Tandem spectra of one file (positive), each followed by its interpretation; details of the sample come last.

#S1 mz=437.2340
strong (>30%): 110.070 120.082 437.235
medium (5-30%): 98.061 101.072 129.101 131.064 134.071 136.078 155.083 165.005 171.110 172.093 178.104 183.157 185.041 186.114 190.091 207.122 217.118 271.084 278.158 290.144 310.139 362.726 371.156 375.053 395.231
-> By mass alone: 101.072 C4H9N2O+. Observed at 287 s.

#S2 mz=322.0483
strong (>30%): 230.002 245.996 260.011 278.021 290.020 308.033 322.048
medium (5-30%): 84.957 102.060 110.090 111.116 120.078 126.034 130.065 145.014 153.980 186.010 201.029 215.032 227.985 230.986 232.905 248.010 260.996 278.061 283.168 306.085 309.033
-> Mass differences fit CH4O to 290.020, CO2 to 278.061, C3H9NO2 to 230.986. Candidate ion formulas, none certain: C13H12N3O5S+ 0.50. The first would be C13H11N3O5S as [M+H]+. If C13H12N3O5S+: fragment formulas: 308.033 C12H10N3O5S+, 290.020 C12H8N3O4S+, 278.061 C12H12N3O3S+, 278.021 C11H8N3O4S+, 260.011 C11H6N3O3S+, 248.010 C10H6N3O3S+, 153.980 C2H4NO5S+, 145.014 C5H5O5+, 130.065 C9H8N+. Observed at 308 s.

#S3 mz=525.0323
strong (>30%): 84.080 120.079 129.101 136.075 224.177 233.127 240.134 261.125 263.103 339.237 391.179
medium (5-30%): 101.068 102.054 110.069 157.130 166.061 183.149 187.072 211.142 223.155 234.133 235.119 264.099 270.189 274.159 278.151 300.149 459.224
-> By mass alone: 102.054 C4H8NO2+, 84.080 C5H10N+. Observed at 316 s.

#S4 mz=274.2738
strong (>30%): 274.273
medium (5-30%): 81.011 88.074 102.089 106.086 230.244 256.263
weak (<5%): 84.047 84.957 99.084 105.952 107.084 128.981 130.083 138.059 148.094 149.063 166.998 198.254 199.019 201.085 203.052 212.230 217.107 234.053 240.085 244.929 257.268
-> Tentative composition C16H36NO2+. Observed at 317 s.

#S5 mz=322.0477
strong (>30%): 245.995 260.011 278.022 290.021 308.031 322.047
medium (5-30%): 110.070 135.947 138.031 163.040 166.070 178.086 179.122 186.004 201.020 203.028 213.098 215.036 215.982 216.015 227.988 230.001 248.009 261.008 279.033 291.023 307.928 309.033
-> Mass differences fit CH4O to 290.021. Candidate ion formulas, none certain: C13H12N3O5S+ 0.13. Observed at 335 s.

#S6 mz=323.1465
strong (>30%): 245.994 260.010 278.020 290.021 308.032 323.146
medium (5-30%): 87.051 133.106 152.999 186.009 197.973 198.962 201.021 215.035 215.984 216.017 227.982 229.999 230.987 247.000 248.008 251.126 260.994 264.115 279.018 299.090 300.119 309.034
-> No confident match or formula. Observed at 338 s.

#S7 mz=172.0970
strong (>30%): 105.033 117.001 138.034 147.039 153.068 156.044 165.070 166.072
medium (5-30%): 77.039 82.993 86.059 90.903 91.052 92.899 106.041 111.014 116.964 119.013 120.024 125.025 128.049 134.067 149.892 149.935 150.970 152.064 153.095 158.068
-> Tentative composition C8H14NO3+. Some main peaks are unassigned, so the spectrum may be mixed. Observed at 348 s.

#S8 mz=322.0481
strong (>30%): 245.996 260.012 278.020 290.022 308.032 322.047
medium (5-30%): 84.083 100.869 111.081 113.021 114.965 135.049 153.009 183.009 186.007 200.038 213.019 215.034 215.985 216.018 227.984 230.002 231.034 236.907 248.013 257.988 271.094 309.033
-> Mass differences fit CH4O to 290.022. Candidate ion formulas, none certain: C13H12N3O5S+ 0.48. Observed at 359 s.

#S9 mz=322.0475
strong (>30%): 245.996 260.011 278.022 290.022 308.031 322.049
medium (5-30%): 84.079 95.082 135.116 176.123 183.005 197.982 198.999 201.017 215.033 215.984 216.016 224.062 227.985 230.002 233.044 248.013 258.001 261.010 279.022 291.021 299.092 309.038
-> Mass differences fit CH4O to 290.022. By mass alone: 84.079 C5H10N+. Candidate ion formulas, none certain: C13H12N3O5S+ 0.15. Observed at 362 s.

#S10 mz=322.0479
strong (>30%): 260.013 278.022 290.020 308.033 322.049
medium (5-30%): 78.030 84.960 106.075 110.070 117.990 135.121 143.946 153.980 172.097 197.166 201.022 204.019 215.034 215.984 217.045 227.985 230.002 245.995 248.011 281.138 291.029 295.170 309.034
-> Mass differences fit CH4O to 290.020. Candidate ion formulas, none certain: C13H12N3O5S+ 0.37. Observed at 365 s.

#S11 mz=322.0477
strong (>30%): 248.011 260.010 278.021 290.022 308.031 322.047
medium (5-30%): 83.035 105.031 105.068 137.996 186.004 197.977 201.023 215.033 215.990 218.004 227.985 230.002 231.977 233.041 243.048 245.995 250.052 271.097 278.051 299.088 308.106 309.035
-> Mass differences fit CH4O to 290.022. Candidate ion formulas, none certain: C13H12N3O5S+ 0.16. Observed at 397 s.

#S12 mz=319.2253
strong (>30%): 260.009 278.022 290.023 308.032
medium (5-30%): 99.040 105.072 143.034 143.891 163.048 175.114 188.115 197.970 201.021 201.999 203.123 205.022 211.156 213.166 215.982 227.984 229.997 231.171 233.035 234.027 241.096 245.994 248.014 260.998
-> Tentative composition C18H32NaO3+. Another ion of the same compound would help confirm this. Some main peaks are unassigned, so the spectrum may be mixed. Observed at 422 s.

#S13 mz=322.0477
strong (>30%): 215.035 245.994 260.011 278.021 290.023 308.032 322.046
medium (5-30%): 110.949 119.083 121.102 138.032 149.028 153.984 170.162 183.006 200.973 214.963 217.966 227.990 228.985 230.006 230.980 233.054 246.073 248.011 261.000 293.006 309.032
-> Mass differences fit CH4O to 290.023. By mass alone: 121.102 C9H13+. Candidate ion formulas, none certain: C13H12N3O5S+ 0.14. Observed at 430 s.

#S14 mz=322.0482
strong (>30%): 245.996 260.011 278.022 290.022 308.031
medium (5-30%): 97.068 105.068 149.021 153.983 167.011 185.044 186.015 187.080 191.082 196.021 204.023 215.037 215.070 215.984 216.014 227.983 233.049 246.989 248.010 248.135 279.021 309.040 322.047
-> Mass differences fit CH4O to 290.022. Candidate ion formulas, none certain: C13H12N3O5S+ 0.53. The first would be C13H11N3O5S as [M+H]+. If C13H12N3O5S+: peaks explained: 308.031 C12H10N3O5S+, 290.022 C12H8N3O4S+, 278.022 C11H8N3O4S+, 260.011 C11H6N3O3S+, 248.010 C10H6N3O3S+, 216.014 C11H6NO2S+, 204.023 C9H6N3OS+, 191.082 C10H11N2O2+, 186.015 C5H4N3O5+, 167.011 C3H7N2O4S+. Observed at 433 s.

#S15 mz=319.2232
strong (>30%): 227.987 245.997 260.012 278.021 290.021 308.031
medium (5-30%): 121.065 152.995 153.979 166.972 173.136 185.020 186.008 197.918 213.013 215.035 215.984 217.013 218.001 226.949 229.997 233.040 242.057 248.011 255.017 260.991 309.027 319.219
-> Tentative composition C18H32NaO3+. Another ion of the same compound would help confirm this. Some main peaks are unassigned, so the spectrum may be mixed. Observed at 438 s.

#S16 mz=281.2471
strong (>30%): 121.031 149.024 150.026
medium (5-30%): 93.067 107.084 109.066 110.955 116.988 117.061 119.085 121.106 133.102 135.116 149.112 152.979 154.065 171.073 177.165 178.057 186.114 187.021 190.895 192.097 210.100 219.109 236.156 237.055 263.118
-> Tentative composition C18H33O2+. A better scan would help confirm this. Some main peaks are unassigned, so the spectrum may be mixed. Observed at 449 s.

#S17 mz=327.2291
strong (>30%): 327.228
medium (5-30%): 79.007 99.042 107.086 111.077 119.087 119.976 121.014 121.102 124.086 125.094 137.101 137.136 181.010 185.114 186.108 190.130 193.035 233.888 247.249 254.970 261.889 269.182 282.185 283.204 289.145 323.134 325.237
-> Tentative composition C20H32NaO2+. Another ion of the same compound would help confirm this. Observed at 453 s.

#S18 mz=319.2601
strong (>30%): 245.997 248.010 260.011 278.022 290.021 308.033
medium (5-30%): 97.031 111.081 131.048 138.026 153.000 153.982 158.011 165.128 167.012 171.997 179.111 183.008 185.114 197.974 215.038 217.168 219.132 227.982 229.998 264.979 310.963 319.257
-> No confident match or formula. Observed at 486 s.

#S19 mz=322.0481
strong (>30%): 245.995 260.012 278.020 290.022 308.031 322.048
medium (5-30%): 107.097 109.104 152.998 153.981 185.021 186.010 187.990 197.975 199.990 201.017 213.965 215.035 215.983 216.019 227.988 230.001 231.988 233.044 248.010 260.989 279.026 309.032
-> Mass differences fit CH4O to 290.022. Candidate ion formulas, none certain: C13H12N3O5S+ 0.49. Observed at 498 s.

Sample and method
MS platform: maXis
Run details: run type: blank
Project: Cave Bacteria Metabolic Profiling
